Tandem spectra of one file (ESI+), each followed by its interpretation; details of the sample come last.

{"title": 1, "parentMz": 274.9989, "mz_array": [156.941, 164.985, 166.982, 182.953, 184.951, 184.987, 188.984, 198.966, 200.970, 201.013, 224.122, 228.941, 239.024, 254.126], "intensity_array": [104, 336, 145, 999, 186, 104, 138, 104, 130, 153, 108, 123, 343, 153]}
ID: Likely inorganic or metal-containing ion. Retention 864 s.

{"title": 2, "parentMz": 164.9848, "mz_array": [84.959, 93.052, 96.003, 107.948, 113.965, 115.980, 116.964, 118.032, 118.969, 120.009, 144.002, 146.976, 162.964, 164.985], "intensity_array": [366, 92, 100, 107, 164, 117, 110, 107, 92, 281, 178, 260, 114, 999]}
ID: Ion formula probably C4H5O5S+. Possibly formed in the source. Retention 856 s.

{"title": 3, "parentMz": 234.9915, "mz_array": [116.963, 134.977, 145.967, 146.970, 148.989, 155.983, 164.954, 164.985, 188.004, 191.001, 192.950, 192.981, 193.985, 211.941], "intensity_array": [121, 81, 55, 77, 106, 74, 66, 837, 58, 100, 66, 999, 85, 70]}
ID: Likely inorganic or metal-containing ion. Retention 862 s.

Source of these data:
Organism: Mus musculus
MS platform: maXis
Study design: Metabolomics of a mouse model of autism induced by maternal immune stimulation (poly I:C) in pregnant mice, with offspring or dams carrying or not Streptococcus colonization. Many tissues and biofluids (feces, brain, liver, placenta, intestine, serum, urine) were sampled.
Treatment: poly I:C, no Streptococcus
Material: liver
Dataset: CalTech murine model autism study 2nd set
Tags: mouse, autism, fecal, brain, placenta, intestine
